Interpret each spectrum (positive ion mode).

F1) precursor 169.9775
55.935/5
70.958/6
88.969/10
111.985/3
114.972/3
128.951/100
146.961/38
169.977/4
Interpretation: Reads as inorganic or metal-containing ion. tR 8.7 min.

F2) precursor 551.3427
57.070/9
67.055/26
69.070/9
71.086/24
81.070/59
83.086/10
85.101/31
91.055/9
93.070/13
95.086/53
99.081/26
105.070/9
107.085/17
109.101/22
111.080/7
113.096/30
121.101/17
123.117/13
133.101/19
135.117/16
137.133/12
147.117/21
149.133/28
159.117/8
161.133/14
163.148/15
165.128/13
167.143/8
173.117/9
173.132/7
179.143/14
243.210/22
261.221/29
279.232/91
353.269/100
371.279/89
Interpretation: Tentatively the lipid MGMG 18:1;O2 (C27H50O11, [M+H]+). tR 8.7 min.
Peak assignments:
m/z 371.279 C21H39O5+ loss of C6H12O6
m/z 353.269 C21H37O4+ loss of C6H14O7
m/z 279.232 C18H31O2+
m/z 261.221 C18H29O+
m/z 243.210 C18H27+
m/z 179.143 C12H19O+
m/z 173.132 C13H17+
m/z 173.117 C9H17O3+
m/z 167.143 C11H19O+
m/z 165.128 C11H17O+
m/z 163.148 C12H19+
m/z 161.133 C12H17+
m/z 159.117 C12H15+
m/z 149.133 C11H17+
m/z 147.117 C11H15+
m/z 137.133 C10H17+
m/z 135.117 C10H15+
m/z 133.101 C10H13+
m/z 123.117 C9H15+
m/z 121.101 C9H13+
m/z 113.096 C7H13O+
m/z 111.080 C7H11O+
m/z 109.101 C8H13+
m/z 107.085 C8H11+
m/z 105.070 C8H9+
m/z 99.081 C6H11O+
m/z 95.086 C7H11+
m/z 93.070 C7H9+
m/z 91.055 C7H7+
m/z 85.101 C6H13+
m/z 83.086 C6H11+
m/z 81.070 C6H9+
m/z 71.086 C5H11+
m/z 69.070 C5H9+
m/z 67.055 C5H7+
m/z 57.070 C4H9+

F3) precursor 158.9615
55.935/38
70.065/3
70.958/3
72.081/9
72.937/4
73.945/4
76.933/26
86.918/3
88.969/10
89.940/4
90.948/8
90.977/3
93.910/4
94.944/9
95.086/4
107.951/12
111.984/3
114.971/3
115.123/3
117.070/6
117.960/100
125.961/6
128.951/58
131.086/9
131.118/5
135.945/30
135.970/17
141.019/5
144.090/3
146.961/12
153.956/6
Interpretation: Reads as inorganic or metal-containing ion. tR 8.7 min.

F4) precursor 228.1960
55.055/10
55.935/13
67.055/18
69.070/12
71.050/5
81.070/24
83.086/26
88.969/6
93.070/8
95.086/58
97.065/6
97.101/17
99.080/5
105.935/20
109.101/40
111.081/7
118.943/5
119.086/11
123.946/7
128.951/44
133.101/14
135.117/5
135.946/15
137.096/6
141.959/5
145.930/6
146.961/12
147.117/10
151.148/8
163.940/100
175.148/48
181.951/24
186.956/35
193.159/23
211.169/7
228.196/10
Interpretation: Composition C13H26NO2+; not identified further. tR 8.8 min.
Peak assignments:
m/z 228.196 C13H26NO2+ (precursor)
m/z 211.169 C13H23O2+ loss of NH3
m/z 193.159 C13H21O+ loss of H2O + NH3
m/z 175.148 C13H19+ loss of 2 H2O + NH3
m/z 151.148 C11H19+ loss of C2H7NO2
m/z 147.117 C11H15+ loss of C2H11NO2
m/z 135.117 C10H15+ loss of C3H11NO2
m/z 133.101 C10H13+ loss of C3H13NO2
m/z 119.086 C9H11+ loss of C4H15NO2
m/z 111.081 C7H11O+ loss of C6H15NO
m/z 109.101 C8H13+ loss of C5H13NO2
m/z 99.080 C6H11O+ loss of C7H15NO
m/z 97.101 C7H13+ loss of C6H13NO2
m/z 97.065 C6H9O+ loss of C7H17NO
m/z 95.086 C7H11+ loss of C6H15NO2
m/z 93.070 C7H9+ loss of C6H17NO2
m/z 83.086 C6H11+ loss of C7H15NO2
m/z 81.070 C6H9+ loss of C7H17NO2
m/z 71.050 C4H7O+ loss of C9H19NO
m/z 69.070 C5H9+ loss of C8H17NO2
m/z 67.055 C5H7+ loss of C8H19NO2
m/z 55.055 C4H7+ loss of C9H19NO2

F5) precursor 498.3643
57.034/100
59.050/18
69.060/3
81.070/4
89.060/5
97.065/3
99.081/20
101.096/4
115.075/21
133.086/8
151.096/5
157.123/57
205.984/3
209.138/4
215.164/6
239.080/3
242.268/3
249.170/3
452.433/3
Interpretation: Ion C24H52NO9+, likely [M+NH4]+ of C24H48O9; structure open. tR 8.8 min.
Peak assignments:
m/z 215.164 C12H23O3+
m/z 209.138 C9H21O5+
m/z 157.123 C9H17O2+
m/z 151.096 C6H15O4+
m/z 133.086 C6H13O3+
m/z 115.075 C6H11O2+
m/z 101.096 C6H13O+
m/z 99.081 C6H11O+
m/z 89.060 C4H9O2+
m/z 81.070 C6H9+
m/z 59.050 C3H7O+
m/z 57.034 C3H5O+
Chance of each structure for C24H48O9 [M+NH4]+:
C=CCOCC(C)OCC(C)OCC(C)OCC(C)OCC(C)OCCOCCOCCO (in silico), p=0.17
none of these, p=0.83

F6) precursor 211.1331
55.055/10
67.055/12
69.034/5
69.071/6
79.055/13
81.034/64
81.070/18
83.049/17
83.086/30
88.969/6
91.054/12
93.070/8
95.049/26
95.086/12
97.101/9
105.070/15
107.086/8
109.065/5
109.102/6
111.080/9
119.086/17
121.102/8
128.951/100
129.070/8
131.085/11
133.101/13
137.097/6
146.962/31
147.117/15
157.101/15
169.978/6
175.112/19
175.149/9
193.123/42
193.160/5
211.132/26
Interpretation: Ion C12H19O3+, likely [M+H]+ of C12H18O3; structure open. tR 8.8 min.
Peak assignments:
m/z 211.132 C12H19O3+ (precursor)
m/z 193.123 C12H17O2+ loss of H2O
m/z 175.112 C12H15O+ loss of 2 H2O
m/z 157.101 C12H13+ loss of 3 H2O
m/z 147.117 C11H15+ loss of CH2O2 + H2O
m/z 137.097 C9H13O+ loss of C3H6O2
m/z 133.101 C10H13+ loss of C2H6O3
m/z 131.085 C10H11+ loss of C2H8O3
m/z 129.070 C10H9+ loss of C2H10O3
m/z 121.102 C9H13+ loss of C3H6O3
m/z 119.086 C9H11+ loss of C3H8O3
m/z 111.080 C7H11O+ loss of C5H8O2
m/z 109.102 C8H13+ loss of C4H6O3
m/z 109.065 C7H9O+ loss of C5H10O2
m/z 107.086 C8H11+ loss of C4H8O3
m/z 105.070 C8H9+ loss of C4H10O3
m/z 97.101 C7H13+ loss of C5H6O3
m/z 95.086 C7H11+ loss of C5H8O3
m/z 95.049 C6H7O+ loss of C6H12O2
m/z 93.070 C7H9+ loss of C5H10O3
m/z 91.054 C7H7+ loss of C5H12O3
m/z 83.086 C6H11+ loss of C6H8O3
m/z 83.049 C5H7O+ loss of C7H12O2
m/z 81.070 C6H9+ loss of C6H10O3
m/z 81.034 C5H5O+ loss of C7H14O2
m/z 79.055 C6H7+ loss of C6H12O3
m/z 69.071 C5H9+ loss of C7H10O3
m/z 69.034 C4H5O+ loss of C8H14O2
m/z 67.055 C5H7+ loss of C7H12O3
m/z 55.055 C4H7+ loss of C8H12O3
Chance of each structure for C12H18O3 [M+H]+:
2-furan-octanoic acid, O=C(O)CCCCCCCc1ccco1, p=0.38
none of these, p=0.62

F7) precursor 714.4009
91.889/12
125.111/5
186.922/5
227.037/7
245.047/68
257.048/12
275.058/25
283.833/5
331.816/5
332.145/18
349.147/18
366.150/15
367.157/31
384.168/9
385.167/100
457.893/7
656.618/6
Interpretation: Formula candidates: C43H56NO8+ (score 0.39, explains 70%). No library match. tR 8.9 min.

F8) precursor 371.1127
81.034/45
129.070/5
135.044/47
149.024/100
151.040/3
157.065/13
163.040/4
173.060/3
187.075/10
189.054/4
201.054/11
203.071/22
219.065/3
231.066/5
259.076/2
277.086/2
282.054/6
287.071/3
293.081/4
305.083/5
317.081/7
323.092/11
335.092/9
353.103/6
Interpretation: [M+H]+ of C20H18O7; a weak lead is OC1OCC2C(c3ccc4c(c3)OCO4)OC(c3ccc4c(c3)OCO4)C12 or something close to it. tR 8.9 min.
Peak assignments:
m/z 353.103 C20H17O6+ loss of H2O
m/z 335.092 C20H15O5+ loss of 2 H2O
m/z 323.092 C19H15O5+ loss of CH4O2
m/z 317.081 C20H13O4+ loss of 3 H2O
m/z 231.066 C13H11O4+ loss of C7H8O3
m/z 203.071 C12H11O3+ loss of C8H8O4
m/z 201.054 C12H9O3+ loss of C8H10O4
m/z 187.075 C12H11O2+ loss of C8H8O5
m/z 157.065 C11H9O+
m/z 149.024 C8H5O3+
m/z 135.044 C8H7O2+
m/z 129.070 C10H9+
m/z 81.034 C5H5O+
Chance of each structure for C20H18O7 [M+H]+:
Sesaminone, O=C(c1ccc2c(c1)OCO2)C1COC(c2ccc3c(c2)OCO3)C1CO, p=0.15
4-Hydroxysesamin, OC1OC(c2ccc3c(c2)OCO3)C2COC(c3ccc4c(c3)OCO4)C12, p=0.09
paulownin, OC12COC(c3ccc4c(c3)OCO4)C1COC2c1ccc2c(c1)OCO2, p=0.07
OC1OCC2C(c3ccc4c(c3)OCO4)OC(c3ccc4c(c3)OCO4)C12, p=0.03
OC1(c2ccc3c(c2)OCO3)OCC2C(c3ccc4c(c3)OCO4)OCC21 (in silico), p=0.03
none of these, p=0.63

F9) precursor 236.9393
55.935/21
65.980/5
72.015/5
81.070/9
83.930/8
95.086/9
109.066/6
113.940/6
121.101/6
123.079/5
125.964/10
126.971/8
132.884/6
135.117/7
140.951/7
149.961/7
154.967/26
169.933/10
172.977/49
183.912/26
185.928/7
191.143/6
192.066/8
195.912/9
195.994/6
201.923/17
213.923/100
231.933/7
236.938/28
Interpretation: Reads as inorganic or metal-containing ion. tR 8.9 min.

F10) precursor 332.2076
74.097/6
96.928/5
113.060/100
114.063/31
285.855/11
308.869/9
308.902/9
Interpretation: Best ion formula, uncertain: C16H30NO6+. A better scan would help confirm this. tR 8.9 min.
Peak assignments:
m/z 113.060 C6H9O2+
m/z 74.097 C4H12N+

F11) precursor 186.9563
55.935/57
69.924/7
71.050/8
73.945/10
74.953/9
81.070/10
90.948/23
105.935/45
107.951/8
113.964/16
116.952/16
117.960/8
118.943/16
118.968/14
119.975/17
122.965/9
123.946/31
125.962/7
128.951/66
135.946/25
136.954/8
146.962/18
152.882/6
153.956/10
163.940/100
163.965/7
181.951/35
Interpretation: Reads as inorganic or metal-containing ion. tR 8.9 min.

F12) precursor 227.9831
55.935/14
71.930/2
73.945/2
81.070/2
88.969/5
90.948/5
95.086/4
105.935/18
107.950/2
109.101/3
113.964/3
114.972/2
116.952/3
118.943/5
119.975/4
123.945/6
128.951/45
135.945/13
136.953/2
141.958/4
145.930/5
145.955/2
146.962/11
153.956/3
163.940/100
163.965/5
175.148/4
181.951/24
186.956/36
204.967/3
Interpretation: Reads as inorganic or metal-containing ion. tR 9.0 min.

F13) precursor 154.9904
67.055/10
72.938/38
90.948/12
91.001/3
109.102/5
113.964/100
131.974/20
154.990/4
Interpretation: Reads as inorganic or metal-containing ion. tR 9.0 min.

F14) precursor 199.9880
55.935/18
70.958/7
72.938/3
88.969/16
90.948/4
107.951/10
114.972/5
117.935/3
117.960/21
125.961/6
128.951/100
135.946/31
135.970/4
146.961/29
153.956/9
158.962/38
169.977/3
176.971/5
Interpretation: Reads as inorganic or metal-containing ion. tR 9.0 min.

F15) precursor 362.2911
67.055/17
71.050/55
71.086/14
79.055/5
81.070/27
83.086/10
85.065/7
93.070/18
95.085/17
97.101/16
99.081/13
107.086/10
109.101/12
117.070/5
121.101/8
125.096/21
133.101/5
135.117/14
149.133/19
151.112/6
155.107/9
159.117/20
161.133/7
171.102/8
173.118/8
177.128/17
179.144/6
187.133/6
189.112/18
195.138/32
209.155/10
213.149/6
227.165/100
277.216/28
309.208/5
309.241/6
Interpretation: Composition C19H40NO5+; not identified further. Class: Fatty Acyls. tR 9.1 min.
Peak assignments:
m/z 277.216 C18H29O2+ loss of CH11NO3
m/z 195.138 C12H19O2+ loss of C7H21NO3
m/z 189.112 C9H17O4+ loss of C10H23NO
m/z 187.133 C10H19O3+ loss of C9H21NO2
m/z 179.144 C12H19O+ loss of C7H21NO4
m/z 177.128 C12H17O+ loss of C7H23NO4
m/z 173.118 C9H17O3+ loss of C10H23NO2
m/z 171.102 C9H15O3+ loss of C10H25NO2
m/z 161.133 C12H17+
m/z 159.117 C12H15+
m/z 155.107 C9H15O2+
m/z 151.112 C10H15O+
m/z 149.133 C11H17+
m/z 135.117 C10H15+
m/z 133.101 C10H13+
m/z 125.096 C8H13O+
m/z 121.101 C9H13+
m/z 117.070 C9H9+
m/z 109.101 C8H13+
m/z 107.086 C8H11+
m/z 99.081 C6H11O+
m/z 97.101 C7H13+
m/z 95.085 C7H11+
m/z 93.070 C7H9+
m/z 85.065 C5H9O+
m/z 83.086 C6H11+
m/z 81.070 C6H9+
m/z 79.055 C6H7+
m/z 71.086 C5H11+
m/z 71.050 C4H7O+
m/z 67.055 C5H7+

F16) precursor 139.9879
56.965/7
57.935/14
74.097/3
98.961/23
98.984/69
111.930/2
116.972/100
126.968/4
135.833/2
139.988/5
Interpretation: Reads as inorganic or metal-containing ion. tR 9.1 min.

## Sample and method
Instrument: Q Exactive
Extract: methanol-water 4:1
Material: Burger
Method: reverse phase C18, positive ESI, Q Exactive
Data set: Burger ingredients common human diet
Keywords: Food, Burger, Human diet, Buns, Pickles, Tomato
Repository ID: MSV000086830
